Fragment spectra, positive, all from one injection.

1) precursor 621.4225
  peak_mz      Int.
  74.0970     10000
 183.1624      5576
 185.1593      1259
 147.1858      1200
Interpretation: Small ions: 74.0970 C4H12N+. Formula candidates: C33H57N4O7+, score 0.09. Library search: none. Retention time: 0.4 min.

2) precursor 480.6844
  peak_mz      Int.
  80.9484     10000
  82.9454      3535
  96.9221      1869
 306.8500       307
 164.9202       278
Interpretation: Reads as inorganic or metal-containing ion. Estimated probability 0.80. Retention time: 0.6 min.

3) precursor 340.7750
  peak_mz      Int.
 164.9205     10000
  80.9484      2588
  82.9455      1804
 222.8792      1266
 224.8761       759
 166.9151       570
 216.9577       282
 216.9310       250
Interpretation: Reads as inorganic or metal-containing ion. Estimated probability 0.80. Retention time: 0.7 min.

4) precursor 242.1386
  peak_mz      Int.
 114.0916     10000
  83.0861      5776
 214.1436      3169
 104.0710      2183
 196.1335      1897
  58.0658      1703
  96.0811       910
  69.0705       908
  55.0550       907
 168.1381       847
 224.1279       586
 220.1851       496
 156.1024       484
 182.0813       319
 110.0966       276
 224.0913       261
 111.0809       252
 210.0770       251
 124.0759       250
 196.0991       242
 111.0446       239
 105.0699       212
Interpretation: Composition C12H20NO4+; not identified further. A better scan would help confirm this. Estimated probability 0.97. Retention time: 2.4 min.
Annotated peaks: 224.1279: C12H18NO3+ (loss of H2O) | 214.1436: C11H20NO3+ (loss of CO) | 196.1335: C11H18NO2+ (loss of CH2O2) | 168.1381: C10H18NO+ (loss of C2H2O3) | 156.1024: C8H14NO2+ (loss of C4H6O2) | 114.0916: C6H12NO+ (loss of C6H8O3) | 104.0710: C4H10NO2+ (loss of C8H10O2) | 96.0811: C6H10N+ (loss of C6H10O4) | 83.0861: C6H11+ (loss of C6H9NO4) | 69.0705: C5H9+ (loss of C7H11NO4) | 58.0658: C3H8N+ (loss of C9H12O4) | 55.0550: C4H7+ (loss of C8H13NO4)

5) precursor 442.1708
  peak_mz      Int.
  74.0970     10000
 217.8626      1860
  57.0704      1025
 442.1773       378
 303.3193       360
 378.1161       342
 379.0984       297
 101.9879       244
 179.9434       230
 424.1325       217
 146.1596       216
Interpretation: Small ions: 74.0970 C4H12N+, 57.0704 C4H9+. Formula candidates: C20H28NO10+, score 0.46. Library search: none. Retention time: 2.7 min.

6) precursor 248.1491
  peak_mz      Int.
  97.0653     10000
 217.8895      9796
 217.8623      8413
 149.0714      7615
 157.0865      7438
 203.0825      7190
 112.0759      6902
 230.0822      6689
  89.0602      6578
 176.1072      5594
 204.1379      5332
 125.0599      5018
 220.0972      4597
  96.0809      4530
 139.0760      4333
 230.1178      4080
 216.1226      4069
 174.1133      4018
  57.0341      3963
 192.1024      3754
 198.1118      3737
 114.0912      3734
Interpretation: C11H22NO5+; most likely C11H21NO5 as [M+H]+. No structure assigned. Estimated probability 0.72. Retention time: 2.8 min.
Annotated peaks: 176.1072: C11H14NO+ (loss of H8O4) | 174.1133: C8H16NO3+ (loss of C3H6O2) | 157.0865: C8H13O3+ (loss of C3H9NO2) | 139.0760: C8H11O2+ (loss of C3H11NO3) | 125.0599: C7H9O2+ (loss of C4H13NO3) | 114.0912: C6H12NO+ (loss of C5H10O4) | 112.0759: C6H10NO+ (loss of C5H12O4) | 97.0653: C6H9O+ (loss of C5H13NO4) | 96.0809: C6H10N+ (loss of C5H12O5) | 89.0602: C4H9O2+ (loss of C7H13NO3) | 57.0341: C3H5O+ (loss of C8H17NO4)

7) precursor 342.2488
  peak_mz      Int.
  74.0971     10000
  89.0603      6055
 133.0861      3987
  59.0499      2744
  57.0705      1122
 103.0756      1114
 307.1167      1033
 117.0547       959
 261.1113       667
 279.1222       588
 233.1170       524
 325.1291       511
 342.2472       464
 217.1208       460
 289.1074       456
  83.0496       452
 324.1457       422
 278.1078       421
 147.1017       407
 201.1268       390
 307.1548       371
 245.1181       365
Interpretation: Small ions: 133.0861 C6H13O3+, 117.0547 C5H9O3+, 103.0756 C5H11O2+, 89.0603 C4H9O2+, 74.0971 C4H12N+, 57.0705 C4H9+. No formula scored well. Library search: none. Retention time: 3.8 min.

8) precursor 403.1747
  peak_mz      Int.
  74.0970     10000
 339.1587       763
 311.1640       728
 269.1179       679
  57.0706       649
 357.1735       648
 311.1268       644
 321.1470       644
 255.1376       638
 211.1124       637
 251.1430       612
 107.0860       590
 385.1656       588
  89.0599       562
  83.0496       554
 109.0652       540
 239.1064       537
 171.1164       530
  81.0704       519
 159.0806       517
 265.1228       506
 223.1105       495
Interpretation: Tentative composition C22H27O7+. Much of the strong signal is not assigned to this ion. Retention time: 5.3 min.

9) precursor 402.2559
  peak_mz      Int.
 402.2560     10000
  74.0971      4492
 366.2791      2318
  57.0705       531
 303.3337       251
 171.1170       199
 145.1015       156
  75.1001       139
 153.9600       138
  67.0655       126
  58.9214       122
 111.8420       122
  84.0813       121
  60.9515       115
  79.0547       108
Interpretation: Tentative composition C25H37ClNO+. Estimated probability 0.73. Retention time: 5.5 min.
Chance of each structure for C25H36ClNO [M+H]+: CCN(CC)Cc1c(C(C)(C)C)cc(C(C)(C)C)c(-c2ccc(Cl)cc2)c1O 14% | CC(C)(C)NCc1c(C(C)(C)C)cc(C(C)(C)C)c(-c2ccc(Cl)cc2)c1O 5% | 2-[4-(3-chloropentoxy)phenyl]-5-nonylpyridine, CCCCCCCCCc1ccc(-c2ccc(OCCC(Cl)CC)cc2)nc1 3% | something else 78%
Annotated peaks: 402.2560: C25H37ClNO+ precursor | 171.1170: C13H15+ | 74.0971: C4H12N+ | 57.0705: C4H9+

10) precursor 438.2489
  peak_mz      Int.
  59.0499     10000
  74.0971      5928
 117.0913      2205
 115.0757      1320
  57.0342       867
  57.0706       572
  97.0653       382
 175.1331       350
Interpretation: Small ions: 117.0913 C6H13O2+, 115.0757 C6H11O2+, 74.0971 C4H12N+. No formula scored well. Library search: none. Retention time: 6.4 min.

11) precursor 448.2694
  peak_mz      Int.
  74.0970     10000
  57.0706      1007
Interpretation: Small ions: 74.0970 C4H12N+. Formula candidates: C25H38NO6+, score 0.43. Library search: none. Retention time: 6.7 min.

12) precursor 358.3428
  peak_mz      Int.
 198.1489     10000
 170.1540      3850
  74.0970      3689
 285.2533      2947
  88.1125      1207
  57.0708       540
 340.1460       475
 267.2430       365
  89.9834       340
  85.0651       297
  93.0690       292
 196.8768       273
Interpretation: Small ions: 170.1540 C10H20NO+, 88.1125 C5H14N+, 74.0970 C4H12N+. Formula candidates: C20H44N3O2+, score 0.28. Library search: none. Retention time: 7.5 min.

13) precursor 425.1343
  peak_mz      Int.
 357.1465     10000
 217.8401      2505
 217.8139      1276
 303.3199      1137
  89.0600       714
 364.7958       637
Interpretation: Small ions: 89.0600 C4H9O2+. Formula candidates: C22H21N2O7+, score 0.27. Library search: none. Retention time: 11.9 min.

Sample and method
Source given for the study: environmental samples
Acquired on: Q Exactive
Setting: CTD cast seawater
Method: LC-MS/MS positive mode, Q Exactive
Material: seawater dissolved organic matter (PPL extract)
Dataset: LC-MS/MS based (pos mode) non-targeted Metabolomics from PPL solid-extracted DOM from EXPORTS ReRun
Keywords: dom, EXPORTS, Marine Metabolomics
Repository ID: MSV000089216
